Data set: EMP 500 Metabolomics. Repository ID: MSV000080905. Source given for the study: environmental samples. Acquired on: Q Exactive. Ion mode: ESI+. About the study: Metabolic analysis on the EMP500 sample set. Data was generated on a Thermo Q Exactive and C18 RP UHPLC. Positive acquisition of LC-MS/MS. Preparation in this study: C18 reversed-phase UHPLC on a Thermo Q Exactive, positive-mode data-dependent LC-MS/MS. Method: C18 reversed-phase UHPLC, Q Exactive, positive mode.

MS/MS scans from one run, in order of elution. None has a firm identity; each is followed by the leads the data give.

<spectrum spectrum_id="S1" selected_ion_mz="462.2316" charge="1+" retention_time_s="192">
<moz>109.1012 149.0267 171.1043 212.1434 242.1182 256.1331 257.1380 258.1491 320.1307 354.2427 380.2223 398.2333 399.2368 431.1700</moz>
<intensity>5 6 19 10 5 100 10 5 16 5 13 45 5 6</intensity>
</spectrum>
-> Tentative composition C21H36NO10+. The call may need more than this one scan. Much of the strong signal is not assigned to this ion.

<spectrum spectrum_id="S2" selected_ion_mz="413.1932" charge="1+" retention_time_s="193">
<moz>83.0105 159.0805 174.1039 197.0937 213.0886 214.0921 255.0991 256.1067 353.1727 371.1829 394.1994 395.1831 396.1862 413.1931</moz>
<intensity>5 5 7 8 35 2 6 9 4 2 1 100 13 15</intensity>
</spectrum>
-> Tentative composition C22H30NaO6+.
Assigned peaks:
  m/z 413.1931 C22H30NaO6+ precursor
  m/z 395.1831 C22H28NaO5+
  m/z 255.0991 C14H16NaO3+
  m/z 213.0886 C12H14NaO2+
  m/z 197.0937 C12H14NaO+
  m/z 159.0805 C11H11O+
  m/z 83.0105 C2H4NaO2+

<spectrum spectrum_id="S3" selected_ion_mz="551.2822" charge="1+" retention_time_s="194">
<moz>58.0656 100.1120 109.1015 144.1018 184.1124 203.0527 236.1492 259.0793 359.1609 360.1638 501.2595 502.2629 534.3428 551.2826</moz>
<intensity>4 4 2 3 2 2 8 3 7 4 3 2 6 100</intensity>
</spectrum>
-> By mass alone: 109.1015 C8H13+, 100.1120 C6H14N+, 58.0656 C3H8N+.

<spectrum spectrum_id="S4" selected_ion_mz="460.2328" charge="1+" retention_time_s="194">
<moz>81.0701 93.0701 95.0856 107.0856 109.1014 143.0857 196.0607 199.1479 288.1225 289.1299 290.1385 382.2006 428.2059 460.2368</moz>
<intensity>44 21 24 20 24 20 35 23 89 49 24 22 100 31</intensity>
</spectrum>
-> Tentative composition C25H34NO7+.
Assigned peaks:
  m/z 460.2368 C25H34NO7+ precursor
  m/z 428.2059 C24H30NO6+
  m/z 382.2006 C23H28NO4+
  m/z 290.1385 C16H20NO4+
  m/z 289.1299 C13H21O7+
  m/z 288.1225 C16H18NO4+
  m/z 199.1479 C15H19+
  m/z 196.0607 C9H10NO4+
  m/z 143.0857 C11H11+
  m/z 109.1014 C8H13+
  m/z 107.0856 C8H11+
  m/z 95.0856 C7H11+
  m/z 93.0701 C7H9+
  m/z 81.0701 C6H9+

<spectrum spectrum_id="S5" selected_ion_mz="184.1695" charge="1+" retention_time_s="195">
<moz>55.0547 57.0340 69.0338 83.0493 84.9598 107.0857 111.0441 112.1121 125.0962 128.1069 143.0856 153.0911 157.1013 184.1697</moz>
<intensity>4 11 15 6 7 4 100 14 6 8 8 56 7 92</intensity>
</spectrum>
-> Tentative composition C11H22NO+. Much of the strong signal is not assigned to this ion.

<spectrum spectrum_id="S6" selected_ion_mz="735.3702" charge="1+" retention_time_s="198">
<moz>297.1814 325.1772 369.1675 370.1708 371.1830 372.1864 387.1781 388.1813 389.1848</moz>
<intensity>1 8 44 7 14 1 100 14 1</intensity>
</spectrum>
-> Tentative composition C40H56NaO11+. Class: Prenol lipids.
Assigned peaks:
  m/z 371.1830 C20H28NaO5+
  m/z 369.1675 C20H26NaO5+
  m/z 325.1772 C19H26NaO3+

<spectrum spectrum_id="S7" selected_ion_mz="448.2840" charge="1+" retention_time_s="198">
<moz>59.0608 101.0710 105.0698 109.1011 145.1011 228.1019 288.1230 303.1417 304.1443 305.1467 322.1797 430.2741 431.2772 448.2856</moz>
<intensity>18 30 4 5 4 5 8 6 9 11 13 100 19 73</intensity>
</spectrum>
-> Tentative composition C29H38NO3+.
Candidates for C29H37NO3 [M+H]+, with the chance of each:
  0.47 Lilopristone, CN(C)c1ccc(C2CC3(C)C(CCC3(O)C=CCO)C3CCC4=CC(=O)CCC4=C23)cc1
  0.53 other
Assigned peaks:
  m/z 448.2856 C29H38NO3+ precursor
  m/z 430.2741 C29H36NO2+
  m/z 322.1797 C21H24NO2+
  m/z 228.1019 C14H14NO2+
  m/z 145.1011 C11H13+
  m/z 109.1011 C8H13+
  m/z 105.0698 C8H9+

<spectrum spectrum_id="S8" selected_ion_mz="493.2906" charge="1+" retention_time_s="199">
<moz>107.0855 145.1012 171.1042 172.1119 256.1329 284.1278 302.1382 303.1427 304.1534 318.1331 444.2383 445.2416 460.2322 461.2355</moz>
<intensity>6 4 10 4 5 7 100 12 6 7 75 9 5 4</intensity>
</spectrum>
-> Ion C26H41N2O7+, likely [M+NH4]+ of C26H37NO7; structure open.
Assigned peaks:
  m/z 444.2383 C25H34NO6+
  m/z 318.1331 C17H20NO5+
  m/z 304.1534 C17H22NO4+
  m/z 302.1382 C17H20NO4+
  m/z 256.1329 C16H18NO2+
  m/z 172.1119 C12H14N+
  m/z 171.1042 C12H13N+•
  m/z 107.0855 C8H11+

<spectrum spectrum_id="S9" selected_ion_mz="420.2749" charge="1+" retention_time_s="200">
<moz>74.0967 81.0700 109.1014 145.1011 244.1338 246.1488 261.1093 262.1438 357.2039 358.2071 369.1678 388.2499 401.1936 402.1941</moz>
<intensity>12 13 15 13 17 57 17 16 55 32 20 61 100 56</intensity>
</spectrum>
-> The ion is C24H38NO5+. This scan alone may not settle the call.

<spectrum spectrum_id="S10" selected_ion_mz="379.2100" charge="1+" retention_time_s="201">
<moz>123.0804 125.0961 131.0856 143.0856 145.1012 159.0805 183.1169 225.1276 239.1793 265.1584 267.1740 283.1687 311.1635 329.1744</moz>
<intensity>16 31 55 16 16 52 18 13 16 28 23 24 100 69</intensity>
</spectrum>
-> Ion C21H31O6+, likely [M+H]+ of C21H30O6; structure open.
Assigned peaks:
  m/z 329.1744 C20H25O4+
  m/z 311.1635 C20H23O3+
  m/z 283.1687 C19H23O2+
  m/z 267.1740 C19H23O+
  m/z 265.1584 C19H21O+
  m/z 239.1793 C18H23+
  m/z 183.1169 C14H15+
  m/z 159.0805 C11H11O+
  m/z 145.1012 C11H13+
  m/z 143.0856 C11H11+
  m/z 131.0856 C10H11+
  m/z 125.0961 C8H13O+
  m/z 123.0804 C8H11O+

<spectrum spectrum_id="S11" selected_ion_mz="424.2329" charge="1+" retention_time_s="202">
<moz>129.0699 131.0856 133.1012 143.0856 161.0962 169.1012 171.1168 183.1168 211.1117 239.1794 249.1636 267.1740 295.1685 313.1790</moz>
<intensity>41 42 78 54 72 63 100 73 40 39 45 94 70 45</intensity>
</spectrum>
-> Ion C22H34NO7+, likely [M+NH4]+ of C22H30O7; structure open.
Assigned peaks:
  m/z 313.1790 C20H25O3+
  m/z 295.1685 C20H23O2+
  m/z 267.1740 C19H23O+
  m/z 249.1636 C19H21+
  m/z 239.1794 C18H23+
  m/z 211.1117 C15H15O+
  m/z 183.1168 C14H15+
  m/z 171.1168 C13H15+
  m/z 169.1012 C13H13+
  m/z 161.0962 C11H13O+
  m/z 143.0856 C11H11+
  m/z 133.1012 C10H13+
  m/z 131.0856 C10H11+
  m/z 129.0699 C10H9+

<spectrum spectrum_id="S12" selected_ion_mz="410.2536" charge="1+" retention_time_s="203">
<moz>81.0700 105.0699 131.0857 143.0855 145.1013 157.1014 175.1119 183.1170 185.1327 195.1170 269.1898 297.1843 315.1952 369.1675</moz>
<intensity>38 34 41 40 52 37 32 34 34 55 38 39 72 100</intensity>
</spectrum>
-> Ion C22H36NO6+, likely [M+NH4]+ of C22H32O6; structure open.
Assigned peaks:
  m/z 315.1952 C20H27O3+
  m/z 297.1843 C20H25O2+
  m/z 269.1898 C19H25O+
  m/z 195.1170 C15H15+
  m/z 185.1327 C14H17+
  m/z 183.1170 C14H15+
  m/z 175.1119 C12H15O+
  m/z 157.1014 C12H13+
  m/z 145.1013 C11H13+
  m/z 143.0855 C11H11+
  m/z 131.0857 C10H11+
  m/z 105.0699 C8H9+
  m/z 81.0700 C6H9+

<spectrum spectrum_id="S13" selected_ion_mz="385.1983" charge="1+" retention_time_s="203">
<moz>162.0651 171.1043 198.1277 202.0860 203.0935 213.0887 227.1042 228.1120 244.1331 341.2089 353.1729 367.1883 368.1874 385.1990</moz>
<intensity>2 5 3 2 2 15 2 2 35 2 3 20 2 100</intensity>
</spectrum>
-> Tentative composition C21H30NaO5+. This ion alone may not settle the call.

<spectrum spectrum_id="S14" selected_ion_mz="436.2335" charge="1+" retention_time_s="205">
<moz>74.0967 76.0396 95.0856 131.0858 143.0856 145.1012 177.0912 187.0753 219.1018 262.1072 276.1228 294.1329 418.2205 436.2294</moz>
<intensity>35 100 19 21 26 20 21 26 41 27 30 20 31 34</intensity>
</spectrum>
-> Tentative composition C23H34NO7+.
Assigned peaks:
  m/z 436.2294 C23H34NO7+ precursor
  m/z 418.2205 C23H32NO6+
  m/z 294.1329 C15H20NO5+
  m/z 276.1228 C15H18NO4+
  m/z 262.1072 C14H16NO4+
  m/z 219.1018 C13H15O3+
  m/z 187.0753 C12H11O2+
  m/z 177.0912 C11H13O2+
  m/z 145.1012 C11H13+
  m/z 143.0856 C11H11+
  m/z 131.0858 C10H11+
  m/z 95.0856 C7H11+
  m/z 76.0396 C2H6NO2+
  m/z 74.0967 C4H12N+

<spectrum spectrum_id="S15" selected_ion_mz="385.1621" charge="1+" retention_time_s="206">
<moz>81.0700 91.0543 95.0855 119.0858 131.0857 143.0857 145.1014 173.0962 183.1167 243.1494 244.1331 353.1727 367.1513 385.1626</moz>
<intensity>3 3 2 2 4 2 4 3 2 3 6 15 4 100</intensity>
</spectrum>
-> Ion C20H26NaO6+, likely [M+Na]+ of C20H26O6; structure open.
Assigned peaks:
  m/z 385.1626 C20H26NaO6+ precursor
  m/z 367.1513 C20H24NaO5+
  m/z 183.1167 C14H15+
  m/z 173.0962 C12H13O+
  m/z 145.1014 C11H13+
  m/z 143.0857 C11H11+
  m/z 131.0857 C10H11+
  m/z 119.0858 C9H11+
  m/z 95.0855 C7H11+
  m/z 91.0543 C7H7+
  m/z 81.0700 C6H9+

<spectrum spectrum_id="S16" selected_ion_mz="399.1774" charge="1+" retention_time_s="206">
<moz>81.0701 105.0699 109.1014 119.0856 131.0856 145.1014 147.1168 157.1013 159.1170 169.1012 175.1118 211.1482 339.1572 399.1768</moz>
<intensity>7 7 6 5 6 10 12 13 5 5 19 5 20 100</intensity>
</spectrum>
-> Tentative composition C21H28NaO6+.
Assigned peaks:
  m/z 399.1768 C21H28NaO6+ precursor
  m/z 339.1572 C19H24NaO4+
  m/z 211.1482 C16H19+
  m/z 175.1118 C12H15O+
  m/z 169.1012 C13H13+
  m/z 159.1170 C12H15+
  m/z 157.1013 C12H13+
  m/z 147.1168 C11H15+
  m/z 145.1014 C11H13+
  m/z 131.0856 C10H11+
  m/z 119.0856 C9H11+
  m/z 109.1014 C8H13+
  m/z 105.0699 C8H9+
  m/z 81.0701 C6H9+

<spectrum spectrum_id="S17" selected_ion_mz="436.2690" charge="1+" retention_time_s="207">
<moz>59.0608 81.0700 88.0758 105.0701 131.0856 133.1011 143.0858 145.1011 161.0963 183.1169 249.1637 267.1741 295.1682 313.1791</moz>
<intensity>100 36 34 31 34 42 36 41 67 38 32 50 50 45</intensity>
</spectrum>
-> The ion is C24H38NO6+. Class: Prenol lipids.
Assigned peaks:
  m/z 183.1169 C14H15+
  m/z 161.0963 C11H13O+
  m/z 145.1011 C11H13+
  m/z 143.0858 C11H11+
  m/z 133.1011 C10H13+
  m/z 131.0856 C10H11+
  m/z 105.0701 C8H9+
  m/z 81.0700 C6H9+

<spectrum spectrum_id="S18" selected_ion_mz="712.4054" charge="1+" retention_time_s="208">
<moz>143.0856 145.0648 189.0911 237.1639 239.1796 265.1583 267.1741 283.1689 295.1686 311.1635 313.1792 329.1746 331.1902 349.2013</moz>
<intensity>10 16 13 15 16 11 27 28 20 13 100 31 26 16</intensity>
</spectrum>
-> Tentative composition C40H58NO10+.
Assigned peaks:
  m/z 349.2013 C20H29O5+
  m/z 331.1902 C20H27O4+
  m/z 329.1746 C20H25O4+
  m/z 313.1792 C20H25O3+
  m/z 311.1635 C20H23O3+
  m/z 295.1686 C20H23O2+
  m/z 283.1689 C19H23O2+
  m/z 267.1741 C19H23O+
  m/z 265.1583 C19H21O+
  m/z 239.1796 C18H23+
  m/z 237.1639 C18H21+
  m/z 189.0911 C12H13O2+
  m/z 145.0648 C10H9O+
  m/z 143.0856 C11H11+

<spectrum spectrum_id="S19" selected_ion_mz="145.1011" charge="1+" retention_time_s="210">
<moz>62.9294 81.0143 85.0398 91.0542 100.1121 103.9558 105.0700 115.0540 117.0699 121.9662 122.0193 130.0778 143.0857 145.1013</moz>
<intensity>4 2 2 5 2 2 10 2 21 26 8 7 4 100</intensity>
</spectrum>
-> The ion is C11H13+.
Assigned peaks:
  m/z 145.1013 C11H13+ precursor
  m/z 130.0778 C10H10+•
  m/z 117.0699 C9H9+
  m/z 115.0540 C9H7+
  m/z 105.0700 C8H9+
  m/z 91.0542 C7H7+

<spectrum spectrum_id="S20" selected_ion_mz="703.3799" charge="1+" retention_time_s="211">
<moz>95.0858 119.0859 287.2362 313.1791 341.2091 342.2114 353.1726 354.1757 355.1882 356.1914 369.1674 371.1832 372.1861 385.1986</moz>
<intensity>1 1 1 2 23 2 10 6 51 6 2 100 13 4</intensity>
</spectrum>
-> Tentative composition C40H56NaO9+.
Assigned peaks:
  m/z 385.1986 C21H30NaO5+
  m/z 355.1882 C20H28NaO4+
  m/z 353.1726 C20H26NaO4+
  m/z 341.2091 C20H30NaO3+

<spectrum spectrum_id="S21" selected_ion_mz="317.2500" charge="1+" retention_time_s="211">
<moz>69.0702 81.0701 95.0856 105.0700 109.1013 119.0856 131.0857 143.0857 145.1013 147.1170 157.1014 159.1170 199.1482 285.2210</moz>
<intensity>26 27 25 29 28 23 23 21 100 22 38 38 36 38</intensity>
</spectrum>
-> Tentative formulas, best first: C18H37O2S+ (80% of fragment height). By mass alone: 109.1013 C8H13+, 105.0700 C8H9+, 95.0856 C7H11+, 81.0701 C6H9+, 69.0702 C5H9+.

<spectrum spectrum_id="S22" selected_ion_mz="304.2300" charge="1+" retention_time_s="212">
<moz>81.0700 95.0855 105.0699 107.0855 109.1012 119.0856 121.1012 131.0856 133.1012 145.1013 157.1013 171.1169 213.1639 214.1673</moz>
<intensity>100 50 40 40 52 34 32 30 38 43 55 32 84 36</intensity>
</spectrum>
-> By mass alone: 95.0855 C7H11+, 81.0700 C6H9+.

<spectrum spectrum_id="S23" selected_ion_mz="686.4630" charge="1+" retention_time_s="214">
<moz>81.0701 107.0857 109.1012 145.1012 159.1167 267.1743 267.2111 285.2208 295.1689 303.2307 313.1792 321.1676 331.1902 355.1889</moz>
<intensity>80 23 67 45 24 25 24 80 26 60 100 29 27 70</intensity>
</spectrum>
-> Tentative formulas, best first: C40H64NO8+ (96% of fragment height). The first would be C40H63NO8 as [M+H]+. If C40H64NO8+: fragment formulas: 355.1889 C22H27O4+, 331.1902 C20H27O4+, 313.1792 C20H25O3+, 303.2307 C20H31O2+, 295.1689 C20H23O2+, 285.2208 C20H29O+, 267.2111 C20H27+, 267.1743 C19H23O+, 159.1167 C12H15+, 145.1012 C11H13+, 109.1012 C8H13+, 107.0857 C8H11+, 81.0701 C6H9+.

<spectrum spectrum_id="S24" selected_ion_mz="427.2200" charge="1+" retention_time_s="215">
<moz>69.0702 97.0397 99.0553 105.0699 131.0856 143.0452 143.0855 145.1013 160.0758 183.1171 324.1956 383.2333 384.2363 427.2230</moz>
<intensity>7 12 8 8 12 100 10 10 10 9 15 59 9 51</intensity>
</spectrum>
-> Tentative formulas, best first: C24H31N2O5+ (96% of fragment height). By mass alone: 145.1013 C11H13+, 143.0855 C11H11+, 143.0452 C5H7N2O3+, 131.0856 C10H11+, 105.0699 C8H9+, 99.0553 C4H7N2O+, 97.0397 C4H5N2O+, 69.0702 C5H9+.

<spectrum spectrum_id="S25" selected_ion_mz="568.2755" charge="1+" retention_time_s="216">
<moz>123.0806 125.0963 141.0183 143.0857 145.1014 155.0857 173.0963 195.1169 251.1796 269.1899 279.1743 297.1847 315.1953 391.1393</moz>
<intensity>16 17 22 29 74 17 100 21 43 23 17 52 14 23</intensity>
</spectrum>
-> Tentative composition C28H42NO11+.
Assigned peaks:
  m/z 391.1393 C20H23O8+
  m/z 315.1953 C20H27O3+
  m/z 297.1847 C20H25O2+
  m/z 279.1743 C20H23O+
  m/z 269.1899 C19H25O+
  m/z 251.1796 C19H23+
  m/z 195.1169 C15H15+
  m/z 173.0963 C12H13O+
  m/z 155.0857 C12H11+
  m/z 145.1014 C11H13+
  m/z 143.0857 C11H11+
  m/z 141.0183 C6H5O4+
  m/z 125.0963 C8H13O+
  m/z 123.0806 C8H11O+

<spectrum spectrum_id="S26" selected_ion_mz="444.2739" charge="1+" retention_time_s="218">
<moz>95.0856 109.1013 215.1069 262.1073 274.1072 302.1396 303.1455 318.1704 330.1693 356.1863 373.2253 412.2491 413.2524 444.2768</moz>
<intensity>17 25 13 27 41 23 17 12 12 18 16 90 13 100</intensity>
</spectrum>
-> Tentative formulas, best first: C26H38NO5+ (89% of fragment height). If C26H38NO5+: fragment formulas: 412.2491 C25H34NO4+, 356.1863 C21H26NO4+, 330.1693 C19H24NO4+, 318.1704 C18H24NO4+, 302.1396 C17H20NO4+, 274.1072 C15H16NO4+, 262.1073 C14H16NO4+, 215.1069 C14H15O2+, 109.1013 C8H13+, 95.0856 C7H11+. Mass differences fit CH4O to 412.2491.

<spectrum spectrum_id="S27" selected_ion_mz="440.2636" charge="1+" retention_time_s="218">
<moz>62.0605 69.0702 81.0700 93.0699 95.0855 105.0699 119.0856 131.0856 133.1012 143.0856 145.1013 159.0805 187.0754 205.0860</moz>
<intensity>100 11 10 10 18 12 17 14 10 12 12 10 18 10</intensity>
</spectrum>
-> Tentative formulas, best first: C23H38NO7+ (96% of fragment height). If C23H38NO7+: fragment formulas: 205.0860 C12H13O3+, 187.0754 C12H11O2+, 159.0805 C11H11O+, 145.1013 C11H13+, 143.0856 C11H11+, 133.1012 C10H13+, 131.0856 C10H11+, 119.0856 C9H11+, 105.0699 C8H9+, 95.0855 C7H11+, 93.0699 C7H9+, 81.0700 C6H9+, 69.0702 C5H9+.

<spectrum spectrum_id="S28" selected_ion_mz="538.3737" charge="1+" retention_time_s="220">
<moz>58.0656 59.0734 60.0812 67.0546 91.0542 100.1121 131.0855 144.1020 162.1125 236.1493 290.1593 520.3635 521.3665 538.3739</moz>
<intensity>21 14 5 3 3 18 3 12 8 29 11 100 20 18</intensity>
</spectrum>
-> Tentative composition C30H52NO7+. The call may need more than this one scan.
Candidates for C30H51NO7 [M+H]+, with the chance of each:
  0.19 LDGCC 20:4, CCC=CCC=CCC=CCC=CCCCCCCC(=O)OCC(O)COC(OCC[N+](C)(C)C)C(=O)[O-]
  0.81 other
Assigned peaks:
  m/z 538.3739 C30H52NO7+ precursor
  m/z 520.3635 C30H50NO6+
  m/z 290.1593 C13H24NO6+
  m/z 236.1493 C10H22NO5+
  m/z 162.1125 C7H16NO3+
  m/z 144.1020 C7H14NO2+
  m/z 100.1121 C6H14N+
  m/z 60.0812 C3H10N+
  m/z 58.0656 C3H8N+

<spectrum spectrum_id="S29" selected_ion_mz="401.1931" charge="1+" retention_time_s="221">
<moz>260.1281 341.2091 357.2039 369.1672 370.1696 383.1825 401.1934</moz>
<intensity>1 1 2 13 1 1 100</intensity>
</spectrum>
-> Tentative composition C21H30NaO6+. This ion alone may not settle the call.
Assigned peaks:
  m/z 401.1934 C21H30NaO6+ precursor
  m/z 383.1825 C21H28NaO5+
  m/z 369.1672 C20H26NaO5+
  m/z 357.2039 C20H30NaO4+
